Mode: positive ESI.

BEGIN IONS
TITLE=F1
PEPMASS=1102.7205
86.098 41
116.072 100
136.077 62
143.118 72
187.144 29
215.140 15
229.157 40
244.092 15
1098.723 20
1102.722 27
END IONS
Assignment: By mass alone: 136.077 C8H10NO+, 116.072 C5H10NO2+, 86.098 C5H12N+. Often a marker: 136.077 (tyrosine immonium), 86.098 (leucine or isoleucine immonium); isomers are possible. No formula scored well. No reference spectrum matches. Observed at 5.3 min.

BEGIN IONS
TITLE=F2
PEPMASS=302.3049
88.079 5
106.085 6
258.282 5 C16H36NO+ (loss of C2H4O)
284.295 13 C18H38NO+ (loss of H2O)
285.298 4
302.306 100 C18H40NO2+ precursor
END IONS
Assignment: Ion formula C18H40NO2+; adduct and structure open. Confidence 0.92. Observed at 6.4 min.
Structure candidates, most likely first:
  stearic acid, CCCCCCCCCCCCCCCCCC(=O)O as [M+NH4]+ (0.27)
  2,2'-(Tetradecylimino)diethanol, CCCCCCCCCCCCCCN(CCO)CCO as [M+H]+ (0.04)
  other (0.69)

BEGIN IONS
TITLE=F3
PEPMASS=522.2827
81.071 7 C6H9+
95.087 5
98.984 6 H4O4P+
173.021 5
184.075 16 C5H15NO4P+
185.074 4
263.238 5 C18H31O+
337.273 100 C21H37O3+
338.278 30
END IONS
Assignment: Tentatively the lipid LPS 18:2 (C24H44NO9P, [M+H]+). Confidence 0.57. Observed at 6.5 min.

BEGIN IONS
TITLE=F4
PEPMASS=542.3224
81.071 5 C6H9+
146.982 100 C2H5NaO4P+
240.101 6
263.237 4
337.275 82
338.278 18
359.258 7
483.250 73 C23H41NaO7P+ (loss of C3H9N)
484.252 21
542.322 28 C26H50NNaO7P+ precursor
END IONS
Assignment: Likely formula C26H50NO7P ([M+Na]+, ion C26H50NNaO7P+). Confidence 1.00. Observed at 6.7 min.

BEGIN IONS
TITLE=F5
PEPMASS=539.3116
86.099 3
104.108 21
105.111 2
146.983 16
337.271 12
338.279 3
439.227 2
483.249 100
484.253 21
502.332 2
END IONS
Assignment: Losses from the precursor: C4H8 to 483.249. By mass alone: 104.108 C5H14NO+. Often a marker: 104.108 (choline); isomers are possible. No formula scored well. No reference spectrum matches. Observed at 6.8 min.

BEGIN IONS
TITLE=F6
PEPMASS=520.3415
86.097 6 C5H12N+
104.107 15 C5H14NO+
146.981 9
184.074 100 C5H15NO4P+
185.074 5
258.112 5 C8H21NO6P+
313.269 6
459.244 5
502.329 6 C26H49NO6P+ (loss of H2O)
520.342 15 C26H51NO7P+ precursor
END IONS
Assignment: Likely formula C26H50NO7P ([M+H]+, ion C26H51NO7P+). Confidence 0.95. Observed at 6.9 min.

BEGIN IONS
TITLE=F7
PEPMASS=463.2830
95.087 8
98.985 15 H4O4P+
121.101 5
127.017 14
155.012 8 C3H8O5P+
183.042 9 C5H12O5P+
201.055 7 C12H9O3+
337.275 100 C21H37O3+
338.278 19
339.279 6
END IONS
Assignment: [M+H]+ of C23H43O7P; a weak lead is CCCCCC=CCC=CCCCCCCCC(=O)OCC(O)COP(=O)(O)OCC or something close to it. Confidence 0.52. Observed at 7.4 min.
Structure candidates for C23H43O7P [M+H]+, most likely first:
  CCCCCC=CCC=CCCCCCCCC(=O)OCC(O)COP(=O)(O)OCC (0.41)
  CCCCCC=CCC=CCCCCCCCC(=O)OC(CO)COP(=O)(O)OCC (in silico) (0.05)
  other (0.54)

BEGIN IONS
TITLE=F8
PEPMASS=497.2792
441.220 24 C24H35NaO4P+ (loss of C4H8)
442.216 12
497.280 100 C28H43NaO4P+ precursor
END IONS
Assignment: Likely formula C28H43O4P ([M+Na]+, ion C28H43NaO4P+). This ion alone may not settle the call. Confidence 0.84. Observed at 8.2 min.

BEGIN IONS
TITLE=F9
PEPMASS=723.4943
148.998 100 C2H7NaO4P+
575.504 35
576.508 13
595.479 12
597.489 44
598.492 19
599.502 45 C37H68NaO4+
600.502 16
721.476 19
723.496 59 C39H73NaO8P+ precursor
END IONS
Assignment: [M+Na]+ of C39H73O8P; a weak lead is CCCCCC=CCC=CCCCCCCCC(=O)OCC(COP(=O)(O)OCC)OC(=O)CCCCCCCCCCCCCCC or something close to it. Class: Glycerophospholipids. Confidence 0.53. Observed at 9.9 min.
Structure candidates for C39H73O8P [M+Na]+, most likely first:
  1-palmitoyl-2-linoleoyl-glycero-3-phosphoethanol, CCCCCC=CCC=CCCCCCCCC(=O)OC(COC(=O)CCCCCCCCCCCCCCC)COP(=O)(O)OCC (0.30)
  CCCCCC=CCC=CCCCCCCCC(=O)OCC(COP(=O)(O)OCC)OC(=O)CCCCCCCCCCCCCCC (0.20)
  CCCCCC=CCC=CCCCCCCCC(=O)OC(COC(=O)C(C)CCCCCCCCCCCCC)COP(=O)(O)OCC (0.04)
  other (0.46)

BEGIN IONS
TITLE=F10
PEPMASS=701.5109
149.132 9 C11H17+
155.011 6 C3H8O5P+
239.236 11
263.239 8 C18H31O+
313.276 13 C19H37O3+
573.493 21 C37H65O4+
574.495 15 C37H66O4+•
575.504 100 C37H67O4+
576.509 47
577.520 18 C37H69O4+
END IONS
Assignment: Likely formula C39H73O8P ([M+H]+, ion C39H74O8P+). Confidence 0.97. Observed at 10.0 min.
Structure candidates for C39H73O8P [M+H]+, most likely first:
  1-palmitoyl-2-linoleoyl-glycero-3-phosphoethanol, CCCCCC=CCC=CCCCCCCCC(=O)OC(COC(=O)CCCCCCCCCCCCCCC)COP(=O)(O)OCC (0.30)
  CCCCCC=CCC=CCCCCCCCC(=O)OCC(COP(=O)(O)OCC)OC(=O)CCCCCCCCCCCCCCC (0.13)
  CCCCCC=CCC=CCCCCCCCC(=O)OC(COC(=O)C(C)CCCCCCCCCCCCC)COP(=O)(O)OCC (0.03)
  other (0.54)

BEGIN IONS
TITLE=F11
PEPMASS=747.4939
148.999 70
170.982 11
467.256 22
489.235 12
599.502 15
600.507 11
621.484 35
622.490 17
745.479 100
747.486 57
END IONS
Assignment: No formula scored well. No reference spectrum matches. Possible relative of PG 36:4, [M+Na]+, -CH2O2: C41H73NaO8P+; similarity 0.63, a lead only. Observed at 10.1 min.

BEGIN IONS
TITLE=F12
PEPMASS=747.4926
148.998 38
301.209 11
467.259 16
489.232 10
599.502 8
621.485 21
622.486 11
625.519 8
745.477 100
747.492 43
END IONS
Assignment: Ion formula C41H73NaO8P+; adduct and structure open. Observed at 10.6 min.

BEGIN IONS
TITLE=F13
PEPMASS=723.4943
148.998 100 C2H7NaO4P+
573.492 12 C37H65O4+
574.492 13
575.504 25
576.509 13
595.469 17
597.488 30
598.489 18
721.483 27
723.494 64 C39H73NaO8P+ precursor
END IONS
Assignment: [M+Na]+ of C39H73O8P; a weak lead is CCCCCC=CCC=CCCCCCCCC(=O)OCC(COP(=O)(O)OCC)OC(=O)CCCCCCCCCCCCCCC or something close to it. Confidence 0.52. Observed at 10.9 min.
Structure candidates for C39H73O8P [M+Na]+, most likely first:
  1-palmitoyl-2-linoleoyl-glycero-3-phosphoethanol, CCCCCC=CCC=CCCCCCCCC(=O)OC(COC(=O)CCCCCCCCCCCCCCC)COP(=O)(O)OCC (0.30)
  CCCCCC=CCC=CCCCCCCCC(=O)OCC(COP(=O)(O)OCC)OC(=O)CCCCCCCCCCCCCCC (0.20)
  CCCCCC=CCC=CCCCCCCCC(=O)OC(COC(=O)C(C)CCCCCCCCCCCCC)COP(=O)(O)OCC (0.04)
  other (0.46)

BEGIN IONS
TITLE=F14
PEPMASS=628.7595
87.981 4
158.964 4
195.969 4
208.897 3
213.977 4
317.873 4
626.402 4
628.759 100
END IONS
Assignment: Likely inorganic or metal-containing ion. Confidence 0.65. Observed at 11.1 min.

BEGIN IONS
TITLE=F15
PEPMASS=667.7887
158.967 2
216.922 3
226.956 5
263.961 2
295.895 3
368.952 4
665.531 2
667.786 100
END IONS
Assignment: Likely inorganic or metal-containing ion. Confidence 0.65. Observed at 11.6 min.

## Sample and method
Organism or sample type: Solanum lycopersicum
MS platform: maXis
Preparation in this study: Ethanol-water (19:1) extraction of frozen solid tomato; C18 reverse-phase UHPLC on Bruker maXis Impact, positive ESI, MS and MS/MS.
Treatment: fresh
Organic: yes
Extract: ethanol-water (19:1)
Method: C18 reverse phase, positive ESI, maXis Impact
Material: tomato fruit
Strain: cherry tomato
Setting: Grocery Store
Dataset: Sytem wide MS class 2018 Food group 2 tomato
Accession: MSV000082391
